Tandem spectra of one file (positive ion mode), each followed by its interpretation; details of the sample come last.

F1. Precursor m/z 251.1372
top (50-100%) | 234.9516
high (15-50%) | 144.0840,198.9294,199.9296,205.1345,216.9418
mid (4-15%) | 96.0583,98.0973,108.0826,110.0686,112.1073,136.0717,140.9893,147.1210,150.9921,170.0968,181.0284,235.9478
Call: Ion formula probably C11H20N2NaO3+. This ion alone may not settle the call. Some main peaks are unassigned, so the spectrum may be mixed. RT = 1.0 min

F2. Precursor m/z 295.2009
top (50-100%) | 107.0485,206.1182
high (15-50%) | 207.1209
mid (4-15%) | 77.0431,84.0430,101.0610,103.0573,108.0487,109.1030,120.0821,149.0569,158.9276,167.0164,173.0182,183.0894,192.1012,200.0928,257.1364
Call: Ion C16H27N2O3+, likely [M+H]+ of C16H26N2O3; structure open. A better scan would help confirm this. (p = 0.75). RT = 0.9 min

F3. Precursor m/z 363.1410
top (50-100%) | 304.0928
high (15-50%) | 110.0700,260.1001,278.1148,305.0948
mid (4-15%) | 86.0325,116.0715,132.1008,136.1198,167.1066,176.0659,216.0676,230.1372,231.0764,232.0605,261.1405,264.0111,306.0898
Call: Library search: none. Formula: undetermined. Small ions: 116.0715 C5H10NO2+. RT = 0.7 min

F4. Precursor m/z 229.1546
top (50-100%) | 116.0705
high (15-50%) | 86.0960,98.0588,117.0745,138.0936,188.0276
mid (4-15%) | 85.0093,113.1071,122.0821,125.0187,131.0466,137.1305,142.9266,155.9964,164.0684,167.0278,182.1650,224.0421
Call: Ion formula probably C11H21N2O3+. RT = 0.8 min

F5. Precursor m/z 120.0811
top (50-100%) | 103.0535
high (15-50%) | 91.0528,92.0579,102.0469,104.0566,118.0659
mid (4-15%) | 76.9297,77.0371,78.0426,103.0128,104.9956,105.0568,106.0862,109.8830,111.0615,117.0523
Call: Composition C8H10N+; not identified further. A better scan would help confirm this. RT = 0.5 min

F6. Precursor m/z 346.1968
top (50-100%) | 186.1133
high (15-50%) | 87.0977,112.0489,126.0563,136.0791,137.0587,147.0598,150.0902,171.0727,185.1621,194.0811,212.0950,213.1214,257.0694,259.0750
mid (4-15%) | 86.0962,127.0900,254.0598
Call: Ion formula probably C15H28N3O6+. This spectrum alone may not be enough to confirm it. Some main peaks are unassigned, so the spectrum may be mixed. RT = 0.7 min

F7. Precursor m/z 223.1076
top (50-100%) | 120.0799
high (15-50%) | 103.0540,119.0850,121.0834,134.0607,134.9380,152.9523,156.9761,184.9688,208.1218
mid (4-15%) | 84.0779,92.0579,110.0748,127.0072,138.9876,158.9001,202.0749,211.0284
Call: Ion C11H15N2O3+, likely [M+H]+ of C11H14N2O3; structure open. Some main peaks are unassigned, so the spectrum may be mixed. RT = 0.9 min

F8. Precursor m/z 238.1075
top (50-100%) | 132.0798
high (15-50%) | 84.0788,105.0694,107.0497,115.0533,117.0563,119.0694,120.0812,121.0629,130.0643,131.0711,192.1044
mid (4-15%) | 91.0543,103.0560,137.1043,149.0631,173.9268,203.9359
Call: Ion C12H16NO4+, likely [M+H]+ of C12H15NO4; structure open. Class: Carboxylic acids and derivatives. (p = 0.79). RT = 0.9 min

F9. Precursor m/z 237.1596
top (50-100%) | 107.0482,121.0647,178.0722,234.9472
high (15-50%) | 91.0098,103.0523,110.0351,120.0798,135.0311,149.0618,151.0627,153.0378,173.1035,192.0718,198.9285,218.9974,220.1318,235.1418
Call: Ion formula probably C13H21N2O2+. Some main peaks are unassigned, so the spectrum may be mixed. RT = 0.8 min

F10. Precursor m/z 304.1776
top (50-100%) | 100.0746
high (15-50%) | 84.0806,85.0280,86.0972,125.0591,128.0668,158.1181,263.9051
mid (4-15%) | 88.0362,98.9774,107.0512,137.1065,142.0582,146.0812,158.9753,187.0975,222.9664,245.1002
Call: Ion formula probably C14H26NO6+. This spectrum alone may not be enough to confirm it. RT = 1.0 min

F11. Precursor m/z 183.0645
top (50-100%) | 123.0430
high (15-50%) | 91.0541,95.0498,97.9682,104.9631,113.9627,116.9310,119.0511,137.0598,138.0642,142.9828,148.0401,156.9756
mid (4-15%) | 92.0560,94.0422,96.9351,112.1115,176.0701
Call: Ion formula probably C9H11O4+. Some main peaks are unassigned, so the spectrum may be mixed. RT = 1.1 min

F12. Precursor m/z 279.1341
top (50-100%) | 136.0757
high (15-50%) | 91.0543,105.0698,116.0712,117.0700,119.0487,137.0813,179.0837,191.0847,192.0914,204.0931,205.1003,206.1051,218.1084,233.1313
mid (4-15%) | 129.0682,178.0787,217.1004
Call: Ion formula probably C14H19N2O4+. RT = 0.7 min

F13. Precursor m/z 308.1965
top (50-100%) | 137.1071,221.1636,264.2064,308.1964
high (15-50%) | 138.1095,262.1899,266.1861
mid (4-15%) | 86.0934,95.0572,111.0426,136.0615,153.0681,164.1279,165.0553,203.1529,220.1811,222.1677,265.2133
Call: Ion C16H26N3O3+, likely [M+H]+ of C16H25N3O3; structure open. A better scan would help confirm this. (p = 0.72). RT = 0.7 min

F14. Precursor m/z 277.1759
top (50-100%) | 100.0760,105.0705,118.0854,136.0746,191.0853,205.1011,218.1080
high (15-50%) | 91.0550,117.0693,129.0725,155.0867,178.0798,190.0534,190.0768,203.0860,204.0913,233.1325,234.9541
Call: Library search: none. Formula: undetermined. Small ions: 118.0854 C5H12NO2+, 105.0705 C8H9+, 100.0760 C5H10NO+, 91.0550 C7H7+. RT = 0.8 min

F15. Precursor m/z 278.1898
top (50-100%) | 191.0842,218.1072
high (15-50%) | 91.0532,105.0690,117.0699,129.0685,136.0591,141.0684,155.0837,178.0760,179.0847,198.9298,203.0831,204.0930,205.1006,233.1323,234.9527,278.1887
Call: Composition C20H24N+; not identified further. A better scan would help confirm this. RT = 1.0 min

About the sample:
Species: Mus musculus
Instrument: maXis
Treatment stage: Post-treatment
Material: feces
Method: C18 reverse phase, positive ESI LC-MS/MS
Time: day after treatment: d8
Treatment: 6SL in drinking water
Tags: Metabolomics
